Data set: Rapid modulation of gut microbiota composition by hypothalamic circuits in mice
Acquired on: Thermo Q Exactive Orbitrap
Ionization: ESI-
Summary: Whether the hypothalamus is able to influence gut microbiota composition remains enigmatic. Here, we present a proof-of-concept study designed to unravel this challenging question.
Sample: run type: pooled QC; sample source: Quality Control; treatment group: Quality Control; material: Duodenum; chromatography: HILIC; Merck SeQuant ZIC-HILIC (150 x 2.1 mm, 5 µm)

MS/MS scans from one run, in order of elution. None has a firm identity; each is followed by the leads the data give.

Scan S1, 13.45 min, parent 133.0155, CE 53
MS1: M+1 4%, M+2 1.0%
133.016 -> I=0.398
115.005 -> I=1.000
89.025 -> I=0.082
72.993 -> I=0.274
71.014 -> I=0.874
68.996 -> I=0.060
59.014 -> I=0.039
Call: Tentative composition C5HN4O-. A better scan would help confirm this.

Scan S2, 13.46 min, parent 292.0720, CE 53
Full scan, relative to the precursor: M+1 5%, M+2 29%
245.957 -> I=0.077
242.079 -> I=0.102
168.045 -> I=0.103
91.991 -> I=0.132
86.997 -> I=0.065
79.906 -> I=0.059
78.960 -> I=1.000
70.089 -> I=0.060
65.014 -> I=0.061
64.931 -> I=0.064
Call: [M+Cl]- of C8H20NO6P, probably Glycero-3-phosphocholine, C[N+](C)(C)CCOP(=O)([O-])OCC(O)CO. Likely class: Glycerophospholipids. A better scan would help confirm this.
Chance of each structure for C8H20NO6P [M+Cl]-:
Glycero-3-phosphocholine, C[N+](C)(C)CCOP(=O)([O-])OCC(O)CO, p=0.81
something else, p=0.19

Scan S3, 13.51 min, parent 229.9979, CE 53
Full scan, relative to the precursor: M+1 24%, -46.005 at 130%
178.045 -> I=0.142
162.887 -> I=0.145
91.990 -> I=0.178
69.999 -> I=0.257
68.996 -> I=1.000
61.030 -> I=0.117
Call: Tentative composition C4H3F6O4-. The selected precursor is its M+1 isotope peak.

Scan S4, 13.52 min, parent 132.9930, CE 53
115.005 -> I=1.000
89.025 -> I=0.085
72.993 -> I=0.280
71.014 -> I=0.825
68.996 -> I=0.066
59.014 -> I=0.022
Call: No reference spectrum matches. No formula scored well. By mass alone: 71.014 C3H3O2-. The spectrum may be mixed.

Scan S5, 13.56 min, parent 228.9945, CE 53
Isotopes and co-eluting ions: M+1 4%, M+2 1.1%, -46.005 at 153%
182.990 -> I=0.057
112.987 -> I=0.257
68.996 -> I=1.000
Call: Tentative composition C4H3F6O4-.
Peaks:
m/z 68.996 CF3- (C3H3F3O4 lost)
m/z 182.990 C3HF6O2- (CH2O2 lost)

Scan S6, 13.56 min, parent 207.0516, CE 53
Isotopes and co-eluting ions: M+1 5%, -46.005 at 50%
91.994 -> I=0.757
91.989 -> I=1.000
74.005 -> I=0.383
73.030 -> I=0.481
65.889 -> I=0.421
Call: The ion is C7H11O7-. A better scan would help confirm this. Much of the strong signal is not assigned to this ion.

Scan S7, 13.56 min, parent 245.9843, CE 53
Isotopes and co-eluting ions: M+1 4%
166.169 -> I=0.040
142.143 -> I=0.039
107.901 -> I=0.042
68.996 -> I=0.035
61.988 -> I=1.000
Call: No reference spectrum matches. Formula candidates: C4H9NO7PS- (score 0.14, explains 56%).

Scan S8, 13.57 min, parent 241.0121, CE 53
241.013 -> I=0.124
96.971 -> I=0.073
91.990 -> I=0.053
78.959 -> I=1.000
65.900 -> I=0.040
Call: C6H10O8P-; most likely C6H11O8P as [M-H]-. No structure assigned. A better scan would help confirm this.
Peaks:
m/z 78.959 O3P- (C6H10O5 lost)
m/z 241.013 precursor
Chance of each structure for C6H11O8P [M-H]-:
O=C1CC(O)C(O)C(COP(=O)(O)O)O1, p=0.05
CC1OC(OP(=O)(O)O)C(O)C(=O)C1O, p=0.04
O=C1OC(COP(=O)(O)O)C(O)CC1O (in silico), p=0.03
something else, p=0.88

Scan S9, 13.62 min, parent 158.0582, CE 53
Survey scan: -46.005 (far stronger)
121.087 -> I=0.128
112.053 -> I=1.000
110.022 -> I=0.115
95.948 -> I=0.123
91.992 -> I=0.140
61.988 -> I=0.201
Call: Tentative composition C3H13NO4P-.

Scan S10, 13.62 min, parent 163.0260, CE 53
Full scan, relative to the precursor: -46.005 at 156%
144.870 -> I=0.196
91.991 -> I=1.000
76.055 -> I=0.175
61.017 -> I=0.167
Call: Tentative composition C6H3N4O2-.

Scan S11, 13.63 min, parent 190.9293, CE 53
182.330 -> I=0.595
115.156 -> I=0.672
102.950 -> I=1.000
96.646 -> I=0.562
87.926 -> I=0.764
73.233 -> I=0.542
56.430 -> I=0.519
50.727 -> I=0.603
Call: Likely inorganic or metal-containing ion. A better scan would help confirm this.

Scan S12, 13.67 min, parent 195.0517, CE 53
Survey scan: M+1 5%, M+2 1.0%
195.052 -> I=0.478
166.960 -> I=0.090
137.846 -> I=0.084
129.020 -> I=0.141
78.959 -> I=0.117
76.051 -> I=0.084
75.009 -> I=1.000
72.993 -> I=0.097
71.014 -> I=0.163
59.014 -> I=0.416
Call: Likely Gluconic acid, O=C(O)C(O)C(O)C(O)C(O)CO or a close isomer (C6H12O7, [M-H]-). Likely class: Organooxygen compounds.
Peaks:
m/z 59.014 C2H3O2- (C4H8O5 lost)
m/z 71.014 C3H3O2- (C3H8O5 lost)
m/z 72.993 C2HO3- (C4H10O4 lost)
m/z 75.009 C2H3O3- (C4H8O4 lost)
m/z 129.020 C5H5O4- (CH6O3 lost)
m/z 195.052 precursor
Chance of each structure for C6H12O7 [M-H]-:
Gluconic acid, O=C(O)C(O)C(O)C(O)C(O)CO, p=0.84
something else, p=0.16

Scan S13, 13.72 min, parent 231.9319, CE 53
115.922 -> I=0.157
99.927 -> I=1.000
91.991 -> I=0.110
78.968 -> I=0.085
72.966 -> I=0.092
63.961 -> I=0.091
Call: Likely inorganic or metal-containing ion. A better scan would help confirm this.

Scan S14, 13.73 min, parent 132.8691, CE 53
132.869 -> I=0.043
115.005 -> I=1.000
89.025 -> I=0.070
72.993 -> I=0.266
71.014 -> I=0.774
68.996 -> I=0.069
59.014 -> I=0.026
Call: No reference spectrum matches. No formula scored well. The spectrum may be mixed.

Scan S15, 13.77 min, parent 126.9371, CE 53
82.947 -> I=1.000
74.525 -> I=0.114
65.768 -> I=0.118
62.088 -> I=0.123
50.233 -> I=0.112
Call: Likely inorganic or metal-containing ion. A better scan would help confirm this.

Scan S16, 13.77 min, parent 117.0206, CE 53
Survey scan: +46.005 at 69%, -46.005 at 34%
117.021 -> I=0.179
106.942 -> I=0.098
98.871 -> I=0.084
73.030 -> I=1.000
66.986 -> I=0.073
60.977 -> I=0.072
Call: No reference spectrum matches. No formula scored well. Mass differences fit CO2 to 73.030. By mass alone: 73.030 C3H5O2-.

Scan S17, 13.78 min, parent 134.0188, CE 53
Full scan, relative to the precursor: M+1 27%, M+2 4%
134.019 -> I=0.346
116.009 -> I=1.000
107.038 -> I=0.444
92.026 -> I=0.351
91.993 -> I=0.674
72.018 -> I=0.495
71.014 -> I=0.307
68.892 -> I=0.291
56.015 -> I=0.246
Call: Tentative composition C5HN4O-. The selected precursor is its M+1 isotope peak.

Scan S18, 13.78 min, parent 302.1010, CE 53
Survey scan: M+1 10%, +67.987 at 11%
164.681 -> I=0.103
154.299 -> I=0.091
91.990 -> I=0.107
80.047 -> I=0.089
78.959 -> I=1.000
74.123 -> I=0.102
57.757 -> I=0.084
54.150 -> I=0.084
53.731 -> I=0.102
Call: The ion is C9H21NO8P-.
Peaks:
m/z 78.959 O3P-
Chance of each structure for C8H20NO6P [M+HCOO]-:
Glycero-3-phosphocholine, C[N+](C)(C)CCOP(=O)([O-])OCC(O)CO, p=0.27
something else, p=0.73

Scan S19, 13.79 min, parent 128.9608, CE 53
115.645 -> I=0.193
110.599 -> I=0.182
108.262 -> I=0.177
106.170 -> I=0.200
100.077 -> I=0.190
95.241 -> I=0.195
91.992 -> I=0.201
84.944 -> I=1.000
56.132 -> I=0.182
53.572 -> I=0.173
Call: Likely inorganic or metal-containing ion. A better scan would help confirm this. The spectrum may be mixed.

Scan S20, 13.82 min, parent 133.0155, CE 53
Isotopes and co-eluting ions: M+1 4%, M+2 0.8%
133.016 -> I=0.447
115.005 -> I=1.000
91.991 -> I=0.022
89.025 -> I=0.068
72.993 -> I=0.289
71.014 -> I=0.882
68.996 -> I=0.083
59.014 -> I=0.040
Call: Tentative composition C5HN4O-. A better scan would help confirm this.

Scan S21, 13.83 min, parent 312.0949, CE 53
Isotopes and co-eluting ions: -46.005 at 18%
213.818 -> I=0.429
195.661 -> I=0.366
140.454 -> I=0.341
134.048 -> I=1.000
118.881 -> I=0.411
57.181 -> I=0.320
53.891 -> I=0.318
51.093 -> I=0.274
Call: Tentative composition C11H14N5O6-. Much of the strong signal is not assigned to this ion.

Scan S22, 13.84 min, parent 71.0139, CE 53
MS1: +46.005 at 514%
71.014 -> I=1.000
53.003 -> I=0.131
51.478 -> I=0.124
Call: Tentative composition C3H3O2-. Possibly formed in the source.
Peaks:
m/z 53.003 C3HO- (H2O lost)
m/z 71.014 precursor

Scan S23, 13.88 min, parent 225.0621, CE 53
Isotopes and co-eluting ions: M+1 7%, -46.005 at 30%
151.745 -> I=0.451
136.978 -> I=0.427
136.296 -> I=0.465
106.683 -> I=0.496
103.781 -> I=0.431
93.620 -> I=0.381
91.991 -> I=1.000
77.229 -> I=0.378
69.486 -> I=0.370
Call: Tentative composition C7H13O8-. A better scan would help confirm this. Much of the strong signal is not assigned to this ion.

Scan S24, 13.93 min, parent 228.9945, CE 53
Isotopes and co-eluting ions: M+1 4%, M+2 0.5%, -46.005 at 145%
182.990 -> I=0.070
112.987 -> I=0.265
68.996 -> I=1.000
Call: Tentative composition C4H3F6O4-.
Peaks:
m/z 68.996 CF3- (C3H3F3O4 lost)
m/z 182.990 C3HF6O2- (CH2O2 lost)

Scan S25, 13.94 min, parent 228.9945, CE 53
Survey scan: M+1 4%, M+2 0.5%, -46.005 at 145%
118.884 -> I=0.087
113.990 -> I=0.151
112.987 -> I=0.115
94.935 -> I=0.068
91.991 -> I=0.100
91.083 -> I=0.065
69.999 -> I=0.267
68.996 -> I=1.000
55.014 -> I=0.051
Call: The ion is C4H3F6O4-. Likely class: Organooxygen compounds. A better scan would help confirm this.
Peaks:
m/z 68.996 CF3- (C3H3F3O4 lost)

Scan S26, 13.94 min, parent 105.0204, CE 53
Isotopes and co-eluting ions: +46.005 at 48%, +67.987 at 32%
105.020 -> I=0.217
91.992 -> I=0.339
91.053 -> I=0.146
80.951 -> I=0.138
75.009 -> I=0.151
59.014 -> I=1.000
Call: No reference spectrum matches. No formula scored well. Mass differences fit CH2O to 75.009. By mass alone: 75.009 C2H3O3-, 59.014 C2H3O2-.

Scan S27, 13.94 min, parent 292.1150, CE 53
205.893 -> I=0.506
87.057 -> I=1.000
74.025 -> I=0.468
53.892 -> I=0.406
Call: Tentative composition C10H18N3O7-.
Peaks:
m/z 74.025 C2H4NO2-
m/z 87.057 C3H7N2O-

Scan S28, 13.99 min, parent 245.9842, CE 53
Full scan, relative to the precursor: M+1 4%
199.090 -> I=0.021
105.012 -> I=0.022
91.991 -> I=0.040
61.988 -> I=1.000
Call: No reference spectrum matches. Formula candidates: C4H9NO7PS- (score 0.34, explains 63%).

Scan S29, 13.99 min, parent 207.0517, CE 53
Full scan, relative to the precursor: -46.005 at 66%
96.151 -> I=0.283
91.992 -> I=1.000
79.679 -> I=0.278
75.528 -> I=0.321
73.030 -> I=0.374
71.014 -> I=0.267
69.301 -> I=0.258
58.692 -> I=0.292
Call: The ion is C7H11O7-. A better scan would help confirm this. Much of the strong signal is not assigned to this ion.

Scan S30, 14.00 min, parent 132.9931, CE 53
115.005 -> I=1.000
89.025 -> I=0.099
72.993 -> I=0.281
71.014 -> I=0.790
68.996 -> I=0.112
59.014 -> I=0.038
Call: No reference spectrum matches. No formula scored well. By mass alone: 71.014 C3H3O2-. The spectrum may be mixed.
